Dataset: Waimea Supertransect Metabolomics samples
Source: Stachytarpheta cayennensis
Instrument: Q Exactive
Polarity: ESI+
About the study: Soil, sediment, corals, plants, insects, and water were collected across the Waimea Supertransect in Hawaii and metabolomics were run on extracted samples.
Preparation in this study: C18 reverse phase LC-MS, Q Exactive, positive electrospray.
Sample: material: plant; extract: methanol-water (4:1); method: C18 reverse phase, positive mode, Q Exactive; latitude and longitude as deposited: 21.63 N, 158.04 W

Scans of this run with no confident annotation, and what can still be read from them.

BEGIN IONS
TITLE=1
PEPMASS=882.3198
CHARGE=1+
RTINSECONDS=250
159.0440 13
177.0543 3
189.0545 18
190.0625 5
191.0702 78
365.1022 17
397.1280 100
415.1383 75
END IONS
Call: Best ion formula, uncertain: C44H52NO18+. Another ion of the same compound would help confirm this.
Assigned peaks: m/z 159.0440 C10H7O2+ | m/z 189.0545 C11H9O3+ | m/z 191.0702 C11H11O3+ | m/z 365.1022 C21H17O6+ | m/z 397.1280 C22H21O7+ | m/z 415.1383 C22H23O8+

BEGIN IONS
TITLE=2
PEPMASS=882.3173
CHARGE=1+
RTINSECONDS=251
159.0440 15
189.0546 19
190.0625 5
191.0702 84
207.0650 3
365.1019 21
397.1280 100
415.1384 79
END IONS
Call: Ion C44H52NO18+, likely [2M+NH4]+ of C22H24O9; structure open. Another ion of the same compound would help confirm this.
Assigned peaks: m/z 159.0440 C10H7O2+ | m/z 189.0546 C11H9O3+ | m/z 191.0702 C11H11O3+ | m/z 365.1019 C21H17O6+ | m/z 397.1280 C22H21O7+ | m/z 415.1384 C22H23O8+

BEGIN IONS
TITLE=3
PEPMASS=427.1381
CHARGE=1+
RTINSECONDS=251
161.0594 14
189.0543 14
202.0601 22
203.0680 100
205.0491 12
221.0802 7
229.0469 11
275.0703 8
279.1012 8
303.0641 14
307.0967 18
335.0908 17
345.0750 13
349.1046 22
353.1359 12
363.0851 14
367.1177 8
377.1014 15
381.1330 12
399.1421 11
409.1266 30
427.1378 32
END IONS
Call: Likely calcium adduct ion: CaC18H26N3O5Na+.

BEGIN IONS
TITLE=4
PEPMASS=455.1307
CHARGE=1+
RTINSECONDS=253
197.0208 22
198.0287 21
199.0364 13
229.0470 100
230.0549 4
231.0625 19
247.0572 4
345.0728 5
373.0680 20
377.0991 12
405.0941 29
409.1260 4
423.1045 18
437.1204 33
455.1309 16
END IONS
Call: Best ion formula, uncertain: C22H24NaO9+.
Assigned peaks: m/z 197.0208 C10H6NaO3+ | m/z 198.0287 C10H7NaO3+• | m/z 199.0364 C10H8NaO3+ | m/z 229.0470 C11H10NaO4+ | m/z 231.0625 C11H12NaO4+ | m/z 247.0572 C11H12NaO5+ | m/z 377.0991 C20H18NaO6+ | m/z 423.1045 C21H20NaO8+ | m/z 437.1204 C22H22NaO8+ | m/z 455.1309 precursor

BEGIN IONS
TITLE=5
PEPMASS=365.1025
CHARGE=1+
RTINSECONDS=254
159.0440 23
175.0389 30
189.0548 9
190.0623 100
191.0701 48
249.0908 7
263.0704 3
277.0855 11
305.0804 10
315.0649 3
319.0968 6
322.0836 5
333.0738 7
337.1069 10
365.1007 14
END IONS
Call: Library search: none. Tentative formulas, best first: C21H17O6+, score 0.84. Assuming C21H17O6+: assigned ions: 337.1069 C20H17O5+, 319.0968 C20H15O4+, 305.0804 C19H13O4+, 277.0855 C18H13O3+, 249.0908 C17H13O2+, 191.0701 C11H11O3+, 189.0548 C11H9O3+, 175.0389 C10H7O3+, 159.0440 C10H7O2+.

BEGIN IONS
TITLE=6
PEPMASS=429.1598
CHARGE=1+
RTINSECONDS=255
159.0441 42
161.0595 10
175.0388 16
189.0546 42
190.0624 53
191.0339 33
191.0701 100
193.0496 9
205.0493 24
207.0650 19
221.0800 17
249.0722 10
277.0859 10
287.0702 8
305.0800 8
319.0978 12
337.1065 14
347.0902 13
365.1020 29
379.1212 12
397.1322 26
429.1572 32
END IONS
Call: Likely calcium adduct ion: CaC16H34O8Cl+.

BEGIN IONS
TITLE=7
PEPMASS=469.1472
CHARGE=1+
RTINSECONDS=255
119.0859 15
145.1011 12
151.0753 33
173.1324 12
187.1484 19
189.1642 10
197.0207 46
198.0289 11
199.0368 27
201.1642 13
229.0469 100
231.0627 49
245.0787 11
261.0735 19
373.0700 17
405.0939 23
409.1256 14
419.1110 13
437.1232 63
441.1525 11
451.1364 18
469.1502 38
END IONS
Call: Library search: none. No formula scored well. Neutral losses: CO to 441.1525. Small ions: 173.1324 C13H17+, 145.1011 C11H13+, 119.0859 C9H11+.

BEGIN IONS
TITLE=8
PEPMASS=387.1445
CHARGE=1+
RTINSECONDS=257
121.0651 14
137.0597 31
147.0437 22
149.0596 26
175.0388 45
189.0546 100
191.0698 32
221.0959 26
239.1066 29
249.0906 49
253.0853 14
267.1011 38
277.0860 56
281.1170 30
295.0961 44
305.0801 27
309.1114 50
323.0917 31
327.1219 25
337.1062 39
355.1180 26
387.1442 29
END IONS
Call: Best ion formula, uncertain: C21H23O7+.
Assigned peaks: m/z 121.0651 C8H9O+ | m/z 137.0597 C8H9O2+ | m/z 147.0437 C9H7O2+ | m/z 149.0596 C9H9O2+ | m/z 175.0388 C10H7O3+ | m/z 189.0546 C11H9O3+ | m/z 191.0698 C11H11O3+ | m/z 221.0959 C16H13O+ | m/z 239.1066 C16H15O2+ | m/z 249.0906 C17H13O2+ | m/z 267.1011 C17H15O3+ | m/z 277.0860 C18H13O3+ | m/z 281.1170 C18H17O3+ | m/z 295.0961 C18H15O4+ | m/z 323.0917 C19H15O5+ | m/z 355.1180 C20H19O6+ | m/z 387.1442 precursor
Chance of each structure for C21H22O7 [M+H]+: C=C1C(=O)C23CC1(OC)CCC2C12C=CC(=O)C(C)(C(=O)O1)C2C3C(=O)OC: 0.14 | not listed: 0.86

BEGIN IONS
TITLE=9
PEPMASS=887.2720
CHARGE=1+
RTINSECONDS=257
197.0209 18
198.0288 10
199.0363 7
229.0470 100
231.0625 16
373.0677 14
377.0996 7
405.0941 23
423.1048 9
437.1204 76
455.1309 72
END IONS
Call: Best ion formula, uncertain: C44H48NaO18+.
Assigned peaks: m/z 197.0209 C10H6NaO3+ | m/z 199.0363 C10H8NaO3+ | m/z 229.0470 C11H10NaO4+ | m/z 231.0625 C11H12NaO4+ | m/z 373.0677 C20H14NaO6+ | m/z 377.0996 C20H18NaO6+ | m/z 405.0941 C21H18NaO7+ | m/z 423.1048 C21H20NaO8+ | m/z 437.1204 C22H22NaO8+ | m/z 455.1309 C22H24NaO9+

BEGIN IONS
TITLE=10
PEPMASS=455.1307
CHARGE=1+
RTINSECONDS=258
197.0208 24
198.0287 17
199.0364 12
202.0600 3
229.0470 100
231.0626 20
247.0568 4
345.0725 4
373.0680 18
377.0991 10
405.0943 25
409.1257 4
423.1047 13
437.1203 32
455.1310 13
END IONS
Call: Best ion formula, uncertain: C22H24NaO9+.
Assigned peaks: m/z 197.0208 C10H6NaO3+ | m/z 198.0287 C10H7NaO3+• | m/z 199.0364 C10H8NaO3+ | m/z 229.0470 C11H10NaO4+ | m/z 231.0626 C11H12NaO4+ | m/z 377.0991 C20H18NaO6+ | m/z 423.1047 C21H20NaO8+ | m/z 437.1203 C22H22NaO8+ | m/z 455.1310 precursor

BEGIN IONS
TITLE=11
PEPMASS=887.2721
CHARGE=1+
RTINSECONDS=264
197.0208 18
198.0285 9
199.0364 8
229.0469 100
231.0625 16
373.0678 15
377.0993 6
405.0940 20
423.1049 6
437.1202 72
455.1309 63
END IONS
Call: Best ion formula, uncertain: C44H48NaO18+.
Assigned peaks: m/z 197.0208 C10H6NaO3+ | m/z 199.0364 C10H8NaO3+ | m/z 229.0469 C11H10NaO4+ | m/z 231.0625 C11H12NaO4+ | m/z 373.0678 C20H14NaO6+ | m/z 377.0993 C20H18NaO6+ | m/z 405.0940 C21H18NaO7+ | m/z 423.1049 C21H20NaO8+ | m/z 437.1202 C22H22NaO8+ | m/z 455.1309 C22H24NaO9+

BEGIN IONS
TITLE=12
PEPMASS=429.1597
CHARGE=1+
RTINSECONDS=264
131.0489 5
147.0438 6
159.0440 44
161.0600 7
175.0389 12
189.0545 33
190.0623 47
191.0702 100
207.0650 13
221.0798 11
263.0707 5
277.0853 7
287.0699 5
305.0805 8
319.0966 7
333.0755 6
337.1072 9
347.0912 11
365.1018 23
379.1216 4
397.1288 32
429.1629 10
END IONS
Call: Likely calcium adduct ion: CaC16H34O8Cl+.

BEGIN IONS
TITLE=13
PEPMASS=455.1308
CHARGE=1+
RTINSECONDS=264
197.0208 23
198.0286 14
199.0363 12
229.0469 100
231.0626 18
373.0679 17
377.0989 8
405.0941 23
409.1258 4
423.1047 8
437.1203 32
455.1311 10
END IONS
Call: Best ion formula, uncertain: C22H24NaO9+.
Assigned peaks: m/z 197.0208 C10H6NaO3+ | m/z 198.0286 C10H7NaO3+• | m/z 199.0363 C10H8NaO3+ | m/z 229.0469 C11H10NaO4+ | m/z 231.0626 C11H12NaO4+ | m/z 377.0989 C20H18NaO6+ | m/z 423.1047 C21H20NaO8+ | m/z 437.1203 C22H22NaO8+ | m/z 455.1311 precursor

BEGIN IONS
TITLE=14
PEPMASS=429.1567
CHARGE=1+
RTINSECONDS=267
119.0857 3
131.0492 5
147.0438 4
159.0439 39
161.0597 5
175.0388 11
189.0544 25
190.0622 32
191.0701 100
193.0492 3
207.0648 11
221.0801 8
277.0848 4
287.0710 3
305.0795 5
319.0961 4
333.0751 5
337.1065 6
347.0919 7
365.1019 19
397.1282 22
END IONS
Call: Likely calcium adduct ion: CaC16H34O8Cl+.

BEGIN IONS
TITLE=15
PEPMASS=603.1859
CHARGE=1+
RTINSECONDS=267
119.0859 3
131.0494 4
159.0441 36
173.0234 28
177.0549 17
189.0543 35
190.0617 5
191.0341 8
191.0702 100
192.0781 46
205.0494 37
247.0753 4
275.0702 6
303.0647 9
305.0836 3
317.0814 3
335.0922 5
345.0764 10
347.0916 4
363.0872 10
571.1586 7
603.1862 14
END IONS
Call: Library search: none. Tentative formulas, best first: C33H31O11+, score 0.83. Top candidate: [M+H]+ of C33H30O11. Assuming C33H31O11+: fragments: 363.0872 C21H15O6+, 345.0764 C21H13O5+, 335.0922 C20H15O5+, 303.0647 C19H11O4+, 275.0702 C18H11O3+, 247.0753 C17H11O2+, 205.0494 C11H9O4+, 191.0702 C11H11O3+, 191.0341 C10H7O4+, 189.0543 C11H9O3+, 177.0549 C10H9O3+, 159.0441 C10H7O2+, 131.0494 C9H7O+.

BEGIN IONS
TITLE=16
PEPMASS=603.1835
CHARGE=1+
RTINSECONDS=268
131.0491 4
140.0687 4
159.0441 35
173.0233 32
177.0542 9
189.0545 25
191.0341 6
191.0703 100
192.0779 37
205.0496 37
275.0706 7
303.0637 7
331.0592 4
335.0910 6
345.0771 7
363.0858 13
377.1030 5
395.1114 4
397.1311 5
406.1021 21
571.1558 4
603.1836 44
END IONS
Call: Ion C31H32NaO11+, likely [M+Na]+ of C31H32O11; structure open. This scan alone may not settle the call.
Assigned peaks: m/z 131.0491 C9H7O+ | m/z 159.0441 C10H7O2+ | m/z 177.0542 C10H9O3+ | m/z 189.0545 C11H9O3+ | m/z 191.0341 C10H7O4+ | m/z 191.0703 C11H11O3+ | m/z 192.0779 C11H12O3+• | m/z 205.0496 C11H9O4+ | m/z 275.0706 C18H11O3+ | m/z 303.0637 C17H12NaO4+ | m/z 331.0592 C18H12NaO5+ | m/z 335.0910 C20H15O5+ | m/z 345.0771 C21H13O5+ | m/z 363.0858 C21H15O6+ | m/z 377.1030 C22H17O6+ | m/z 406.1021 C21H19NaO7+• | m/z 603.1836 precursor
Chance of each structure for C31H32O11 [M+Na]+: COc1cc(C(=O)C(CO)Oc2c(OC)cc(C3Oc4c(OC)cc(C=CC=O)cc4C3CO)cc2OC)ccc1O (in silico): 0.12 | not listed: 0.88

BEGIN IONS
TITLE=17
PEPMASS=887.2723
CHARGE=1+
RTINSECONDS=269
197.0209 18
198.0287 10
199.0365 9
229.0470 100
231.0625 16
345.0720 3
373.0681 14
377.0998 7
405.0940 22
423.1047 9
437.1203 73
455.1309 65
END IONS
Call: Best ion formula, uncertain: C44H48NaO18+.
Assigned peaks: m/z 197.0209 C10H6NaO3+ | m/z 199.0365 C10H8NaO3+ | m/z 229.0470 C11H10NaO4+ | m/z 231.0625 C11H12NaO4+ | m/z 373.0681 C20H14NaO6+ | m/z 377.0998 C20H18NaO6+ | m/z 405.0940 C21H18NaO7+ | m/z 423.1047 C21H20NaO8+ | m/z 437.1203 C22H22NaO8+ | m/z 455.1309 C22H24NaO9+

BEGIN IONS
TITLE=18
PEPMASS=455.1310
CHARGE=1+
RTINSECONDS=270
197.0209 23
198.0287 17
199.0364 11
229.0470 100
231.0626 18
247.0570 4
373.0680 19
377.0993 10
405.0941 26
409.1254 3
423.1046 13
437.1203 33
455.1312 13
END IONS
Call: Best ion formula, uncertain: C22H24NaO9+.
Assigned peaks: m/z 197.0209 C10H6NaO3+ | m/z 198.0287 C10H7NaO3+• | m/z 199.0364 C10H8NaO3+ | m/z 229.0470 C11H10NaO4+ | m/z 231.0626 C11H12NaO4+ | m/z 377.0993 C20H18NaO6+ | m/z 423.1046 C21H20NaO8+ | m/z 437.1203 C22H22NaO8+ | m/z 455.1312 precursor

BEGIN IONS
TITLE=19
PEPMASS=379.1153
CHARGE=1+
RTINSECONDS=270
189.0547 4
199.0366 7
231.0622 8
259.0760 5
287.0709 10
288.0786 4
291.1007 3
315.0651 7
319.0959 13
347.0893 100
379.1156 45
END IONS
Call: Ion C20H20NaO6+, likely [M+Na]+ of C20H20O6; structure open. Another ion of the same compound would help confirm this.
Assigned peaks: m/z 199.0366 C10H8NaO3+ | m/z 231.0622 C11H12NaO4+ | m/z 259.0760 C18H11O2+ | m/z 287.0709 C19H11O3+ | m/z 347.0893 C19H16NaO5+ | m/z 379.1156 precursor

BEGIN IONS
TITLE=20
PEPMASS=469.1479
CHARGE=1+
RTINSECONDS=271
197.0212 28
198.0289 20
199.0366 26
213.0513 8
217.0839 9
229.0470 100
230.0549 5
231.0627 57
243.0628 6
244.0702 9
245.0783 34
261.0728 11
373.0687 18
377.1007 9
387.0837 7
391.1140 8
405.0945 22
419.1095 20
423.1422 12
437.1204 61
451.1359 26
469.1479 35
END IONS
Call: Best ion formula, uncertain: C23H26NaO9+. Another ion of the same compound would help confirm this.
Assigned peaks: m/z 197.0212 C10H6NaO3+ | m/z 198.0289 C10H7NaO3+• | m/z 199.0366 C10H8NaO3+ | m/z 217.0839 C11H14NaO3+ | m/z 229.0470 C11H10NaO4+ | m/z 231.0627 C11H12NaO4+ | m/z 243.0628 C12H12NaO4+ | m/z 245.0783 C12H14NaO4+ | m/z 261.0728 C12H14NaO5+ | m/z 377.1007 C20H18NaO6+ | m/z 423.1422 C22H24NaO7+ | m/z 437.1204 C22H22NaO8+ | m/z 451.1359 C23H24NaO8+ | m/z 469.1479 precursor

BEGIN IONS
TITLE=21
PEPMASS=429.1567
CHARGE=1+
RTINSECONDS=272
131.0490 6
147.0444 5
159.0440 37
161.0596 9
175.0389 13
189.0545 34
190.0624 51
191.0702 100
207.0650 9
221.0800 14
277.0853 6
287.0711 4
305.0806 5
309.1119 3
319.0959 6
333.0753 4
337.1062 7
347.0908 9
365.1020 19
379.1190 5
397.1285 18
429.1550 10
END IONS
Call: Likely calcium adduct ion: CaC16H34O8Cl+.

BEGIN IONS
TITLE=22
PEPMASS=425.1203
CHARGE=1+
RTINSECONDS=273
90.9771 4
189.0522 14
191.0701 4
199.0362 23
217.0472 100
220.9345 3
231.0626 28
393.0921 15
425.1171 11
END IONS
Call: Best ion formula, uncertain: C21H22NaO8+. Another ion of the same compound would help confirm this.
Assigned peaks: m/z 189.0522 C9H10NaO3+ | m/z 199.0362 C10H8NaO3+ | m/z 217.0472 C10H10NaO4+ | m/z 231.0626 C11H12NaO4+ | m/z 425.1171 precursor
